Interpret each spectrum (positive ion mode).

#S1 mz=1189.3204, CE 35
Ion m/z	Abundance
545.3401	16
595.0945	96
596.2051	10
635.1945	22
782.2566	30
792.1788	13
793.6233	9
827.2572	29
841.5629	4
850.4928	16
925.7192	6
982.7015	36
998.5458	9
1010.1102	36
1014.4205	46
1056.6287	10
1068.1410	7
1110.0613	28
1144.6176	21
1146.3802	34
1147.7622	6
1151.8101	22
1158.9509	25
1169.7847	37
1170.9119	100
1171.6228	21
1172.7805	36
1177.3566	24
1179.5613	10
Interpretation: Best ion formula, uncertain: C54H61O30+. A better scan would help confirm this. Much of the strong signal is not assigned to this ion. It comes off at 46.5 min.

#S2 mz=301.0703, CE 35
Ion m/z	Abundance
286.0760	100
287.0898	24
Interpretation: Best ion formula, uncertain: C16H13O6+. A better scan would help confirm this. Much of the strong signal is not assigned to this ion. It comes off at 46.5 min.

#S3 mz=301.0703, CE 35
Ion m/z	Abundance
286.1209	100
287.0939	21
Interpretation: Best ion formula, uncertain: C16H13O6+. A better scan would help confirm this. Much of the strong signal is not assigned to this ion. It comes off at 46.6 min.

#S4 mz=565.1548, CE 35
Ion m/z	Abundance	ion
271.0823	100	C12H15O7+
272.1395	13
403.0824	8	C23H15O7+
433.1033	60
434.2453	9
Interpretation: Best ion formula, uncertain: C26H29O14+. A better scan would help confirm this. It comes off at 46.6 min.

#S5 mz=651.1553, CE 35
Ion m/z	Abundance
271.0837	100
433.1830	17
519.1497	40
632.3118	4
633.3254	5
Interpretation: Best ion formula, uncertain: C29H31O17+. A better scan would help confirm this. It comes off at 46.6 min.

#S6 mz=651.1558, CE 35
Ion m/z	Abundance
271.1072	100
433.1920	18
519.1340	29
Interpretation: Best ion formula, uncertain: C29H31O17+. A better scan would help confirm this. Much of the strong signal is not assigned to this ion. It comes off at 46.6 min.

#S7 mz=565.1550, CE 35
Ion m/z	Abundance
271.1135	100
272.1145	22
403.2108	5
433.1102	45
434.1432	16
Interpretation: Best ion formula, uncertain: C26H29O14+. A better scan would help confirm this. It comes off at 46.6 min.

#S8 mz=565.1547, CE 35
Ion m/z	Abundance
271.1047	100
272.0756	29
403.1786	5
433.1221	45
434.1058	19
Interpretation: Best ion formula, uncertain: C26H29O14+. A better scan would help confirm this. It comes off at 46.7 min.

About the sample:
Listed for the study as a whole: Petroselinum crispum, blank sample
MS platform: LTQ-FT (Thermo Fisher Scientific)
Sample: treatment: cultivation shelf grown; organism: Petroselinum crispum; cultivar: Paramount; tissue: shoot
Study: LC-MS analysis of parsley
